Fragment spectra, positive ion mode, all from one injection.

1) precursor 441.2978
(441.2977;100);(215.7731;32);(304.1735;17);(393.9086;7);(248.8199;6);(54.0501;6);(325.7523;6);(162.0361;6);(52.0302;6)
Composition C26H42NaO4+; not identified further. Another ion of the same compound would help confirm this. tR 2053 s.

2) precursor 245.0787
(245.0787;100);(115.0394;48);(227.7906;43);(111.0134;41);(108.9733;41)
Composition C12H14NaO4+; not identified further. Another ion of the same compound would help confirm this. tR 2058 s.

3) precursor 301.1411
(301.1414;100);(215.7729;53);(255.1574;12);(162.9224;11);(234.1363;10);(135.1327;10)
Composition C16H22NaO4+; not identified further. Another ion of the same compound would help confirm this. tR 2009 s.

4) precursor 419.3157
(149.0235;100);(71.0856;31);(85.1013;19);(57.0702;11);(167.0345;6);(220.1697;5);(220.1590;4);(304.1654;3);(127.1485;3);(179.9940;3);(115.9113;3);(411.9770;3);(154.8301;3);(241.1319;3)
Tentative formulas, best first: C26H43O4+, score 0.86. The first would be C26H42O4 as [M+H]+. Assuming C26H43O4+: fragments: 167.0345 C8H7O4+, 149.0235 C8H5O3+, 85.1013 C6H13+, 71.0856 C5H11+, 57.0702 C4H9+. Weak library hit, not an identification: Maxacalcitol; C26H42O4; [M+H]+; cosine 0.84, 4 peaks. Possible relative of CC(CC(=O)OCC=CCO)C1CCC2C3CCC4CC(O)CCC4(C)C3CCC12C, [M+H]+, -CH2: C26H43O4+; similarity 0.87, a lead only. tR 1977 s.

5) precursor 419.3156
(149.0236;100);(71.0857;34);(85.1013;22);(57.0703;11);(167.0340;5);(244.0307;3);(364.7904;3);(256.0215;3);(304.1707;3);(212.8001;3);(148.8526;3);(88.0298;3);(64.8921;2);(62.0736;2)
Tentative formulas, best first: C26H43O4+, score 0.81. The first would be C26H42O4 as [M+H]+. Assuming C26H43O4+: assigned ions: 167.0340 C8H7O4+, 149.0236 C8H5O3+, 85.1013 C6H13+, 71.0857 C5H11+, 57.0703 C4H9+. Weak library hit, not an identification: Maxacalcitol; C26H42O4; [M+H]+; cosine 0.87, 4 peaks. tR 1998 s.

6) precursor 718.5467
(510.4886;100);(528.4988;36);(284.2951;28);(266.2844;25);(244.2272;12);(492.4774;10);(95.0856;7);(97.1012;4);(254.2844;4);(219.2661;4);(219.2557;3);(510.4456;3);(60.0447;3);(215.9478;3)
Likely formula C39H75NO10 ([M+H]+, ion C39H76NO10+). tR 1918 s.
Candidates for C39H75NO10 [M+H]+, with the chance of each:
  CCCCCCCCCCCCCCCC(O)C(COC1OC(C(=O)OC)C(O)C(O)C1O)NC(=O)C(O)CCCCCCCCCCCC, p=16%
  other, p=84%
Fragment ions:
  528.4988 C32H66NO4+
  510.4886 C32H64NO3+
  492.4774 C32H62NO2+
  284.2951 C18H38NO+
  266.2844 C18H36N+
  254.2844 C17H36N+
  244.2272 C14H30NO2+
  97.1012 C7H13+
  95.0856 C7H11+

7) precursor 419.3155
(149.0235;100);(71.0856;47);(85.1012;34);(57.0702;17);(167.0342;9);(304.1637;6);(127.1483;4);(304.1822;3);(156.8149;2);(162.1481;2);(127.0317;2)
Tentative formulas, best first: C26H43O4+, score 0.89. Assuming C26H43O4+: peaks explained: 167.0342 C8H7O4+, 149.0235 C8H5O3+, 85.1012 C6H13+, 71.0856 C5H11+, 57.0702 C4H9+. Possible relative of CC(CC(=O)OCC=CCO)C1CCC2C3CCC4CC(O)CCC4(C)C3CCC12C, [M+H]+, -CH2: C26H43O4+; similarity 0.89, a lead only. tR 1854 s.

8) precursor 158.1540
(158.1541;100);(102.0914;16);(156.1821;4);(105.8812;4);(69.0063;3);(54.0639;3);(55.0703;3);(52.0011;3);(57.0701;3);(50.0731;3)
Likely formula C9H19NO ([M+H]+, ion C9H20NO+). tR 1827 s.

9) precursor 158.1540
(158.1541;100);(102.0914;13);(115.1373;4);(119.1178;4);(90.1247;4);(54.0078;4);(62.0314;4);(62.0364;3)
Likely formula C9H19NO ([M+H]+, ion C9H20NO+). tR 1870 s.

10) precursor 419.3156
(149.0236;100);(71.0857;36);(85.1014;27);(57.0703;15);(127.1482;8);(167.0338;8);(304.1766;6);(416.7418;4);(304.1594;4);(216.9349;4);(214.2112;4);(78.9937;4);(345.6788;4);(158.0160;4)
Tentative formulas, best first: C26H43O4+, score 0.88. Assuming C26H43O4+: assigned ions: 167.0338 C8H7O4+, 149.0236 C8H5O3+, 127.1482 C9H19+, 85.1014 C6H13+, 71.0857 C5H11+, 57.0703 C4H9+. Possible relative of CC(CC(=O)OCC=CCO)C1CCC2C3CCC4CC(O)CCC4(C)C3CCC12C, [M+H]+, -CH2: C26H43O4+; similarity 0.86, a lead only. tR 2059 s.

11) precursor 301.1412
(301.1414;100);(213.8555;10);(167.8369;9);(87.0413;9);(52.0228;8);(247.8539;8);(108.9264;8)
Composition C16H22NaO4+; not identified further. Another ion of the same compound would help confirm this. tR 1988 s.

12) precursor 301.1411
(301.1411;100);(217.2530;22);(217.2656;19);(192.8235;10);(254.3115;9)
Composition C16H22NaO4+; not identified further. Another ion of the same compound would help confirm this. tR 1862 s.

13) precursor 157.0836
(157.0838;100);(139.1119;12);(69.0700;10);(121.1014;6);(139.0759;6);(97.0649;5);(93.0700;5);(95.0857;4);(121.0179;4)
Best ion formula, uncertain: C6H14NaO3+. This scan alone may not settle the call. tR 1826 s.

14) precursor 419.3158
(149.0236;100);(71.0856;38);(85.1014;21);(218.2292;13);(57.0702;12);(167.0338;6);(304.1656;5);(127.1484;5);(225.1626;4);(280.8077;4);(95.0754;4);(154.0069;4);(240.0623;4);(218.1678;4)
Tentative formulas, best first: C26H43O4+, score 0.82. The first would be C26H42O4 as [M+H]+. Assuming C26H43O4+: main product ions: 167.0338 C8H7O4+, 149.0236 C8H5O3+, 127.1484 C9H19+, 85.1014 C6H13+, 71.0856 C5H11+, 57.0702 C4H9+. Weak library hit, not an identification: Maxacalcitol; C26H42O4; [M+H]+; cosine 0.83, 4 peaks. tR 2039 s.

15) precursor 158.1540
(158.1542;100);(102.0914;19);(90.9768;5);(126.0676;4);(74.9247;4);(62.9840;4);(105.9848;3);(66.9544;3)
Likely formula C9H19NO ([M+H]+, ion C9H20NO+). tR 1956 s.

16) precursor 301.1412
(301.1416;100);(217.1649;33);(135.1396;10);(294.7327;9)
Composition C16H22NaO4+; not identified further. Another ion of the same compound would help confirm this. tR 1904 s.

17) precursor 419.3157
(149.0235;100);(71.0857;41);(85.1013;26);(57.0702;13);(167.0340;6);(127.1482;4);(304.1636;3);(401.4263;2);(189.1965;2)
Tentative formulas, best first: C26H43O4+, score 0.80. The first would be C26H42O4 as [M+H]+. Assuming C26H43O4+: assigned ions: 167.0340 C8H7O4+, 149.0235 C8H5O3+, 127.1482 C9H19+, 85.1013 C6H13+, 71.0857 C5H11+, 57.0702 C4H9+. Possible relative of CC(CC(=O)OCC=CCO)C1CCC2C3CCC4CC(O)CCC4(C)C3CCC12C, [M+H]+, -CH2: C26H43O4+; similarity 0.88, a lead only. tR 1876 s.

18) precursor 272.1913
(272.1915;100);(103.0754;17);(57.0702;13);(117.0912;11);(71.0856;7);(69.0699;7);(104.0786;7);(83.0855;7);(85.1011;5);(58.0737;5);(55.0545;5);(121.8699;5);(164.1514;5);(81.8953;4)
Low-mass fragments fit 71.0856 C5H11+, 69.0699 C5H9+, 57.0702 C4H9+, 55.0545 C4H7+. tR 1820 s.

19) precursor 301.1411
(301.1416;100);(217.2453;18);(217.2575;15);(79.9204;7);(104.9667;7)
Composition C16H22NaO4+; not identified further. Another ion of the same compound would help confirm this. tR 1819 s.

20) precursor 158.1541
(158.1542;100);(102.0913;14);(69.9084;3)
Likely formula C9H19NO ([M+H]+, ion C9H20NO+). This scan alone may not settle the call. tR 1891 s.
Fragment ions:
  158.1542 C9H20NO+ (precursor)
  102.0913 C5H12NO+ (C4H8 lost)

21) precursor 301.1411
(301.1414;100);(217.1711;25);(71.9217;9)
Composition C16H22NaO4+; not identified further. Another ion of the same compound would help confirm this. tR 1926 s.

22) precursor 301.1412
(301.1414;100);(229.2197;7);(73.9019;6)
Composition C16H22NaO4+; not identified further. Another ion of the same compound would help confirm this. tR 1947 s.

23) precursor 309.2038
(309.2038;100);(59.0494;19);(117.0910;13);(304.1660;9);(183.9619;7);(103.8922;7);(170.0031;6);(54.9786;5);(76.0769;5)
Likely formula C16H30O4 ([M+Na]+, ion C16H30NaO4+). Another ion of the same compound would help confirm this. tR 2057 s.
Fragment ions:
  309.2038 C16H30NaO4+ (precursor)
  117.0910 C6H13O2+
  59.0494 C3H7O+
  54.9786 NaO2+

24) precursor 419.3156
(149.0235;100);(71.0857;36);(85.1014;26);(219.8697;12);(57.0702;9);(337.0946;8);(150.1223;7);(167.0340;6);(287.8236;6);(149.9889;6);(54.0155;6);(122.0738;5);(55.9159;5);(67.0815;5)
Tentative formulas, best first: C26H43O4+, score 0.75. The first would be C26H42O4 as [M+H]+. Assuming C26H43O4+: fragments: 167.0340 C8H7O4+, 149.0235 C8H5O3+, 85.1014 C6H13+, 71.0857 C5H11+, 57.0702 C4H9+. tR 2018 s.

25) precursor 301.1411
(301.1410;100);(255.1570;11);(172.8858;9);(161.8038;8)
Composition C16H22NaO4+; not identified further. Another ion of the same compound would help confirm this. tR 1882 s.

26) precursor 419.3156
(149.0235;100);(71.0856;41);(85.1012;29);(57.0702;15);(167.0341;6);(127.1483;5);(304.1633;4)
Tentative formulas, best first: C26H43O4+, score 0.88. Assuming C26H43O4+: fragment formulas: 167.0341 C8H7O4+, 149.0235 C8H5O3+, 127.1483 C9H19+, 85.1012 C6H13+, 71.0856 C5H11+, 57.0702 C4H9+. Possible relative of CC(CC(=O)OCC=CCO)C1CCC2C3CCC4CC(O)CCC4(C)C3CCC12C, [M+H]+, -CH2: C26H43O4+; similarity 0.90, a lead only. tR 1916 s.

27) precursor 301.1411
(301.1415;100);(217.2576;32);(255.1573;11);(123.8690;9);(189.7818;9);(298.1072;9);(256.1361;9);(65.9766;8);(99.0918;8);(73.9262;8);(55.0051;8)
Composition C16H22NaO4+; not identified further. Another ion of the same compound would help confirm this. tR 1840 s.

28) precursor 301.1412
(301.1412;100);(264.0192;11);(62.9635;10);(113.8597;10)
Composition C16H22NaO4+; not identified further. Another ion of the same compound would help confirm this. tR 1967 s.

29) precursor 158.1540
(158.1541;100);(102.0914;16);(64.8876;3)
Likely formula C9H19NO ([M+H]+, ion C9H20NO+). This scan alone may not settle the call. tR 1913 s.
Fragment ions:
  158.1541 C9H20NO+ (precursor)
  102.0914 C5H12NO+ (C4H8 lost)

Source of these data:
Listed for the study as a whole: Synechococcus, environmental samples
MS platform: Q Exactive HF
Preparation in this study: Extracts analysed by reversed-phase LC-MS/MS on a Q Exactive HF in positive mode; triplicate injections.
This injection: material: algae extract; method: positive mode LC-MS/MS, Q Exactive HF
Data set: DOM Interlab-LCMS 2021 - Lab24
Tags: InterLab Study, DOM
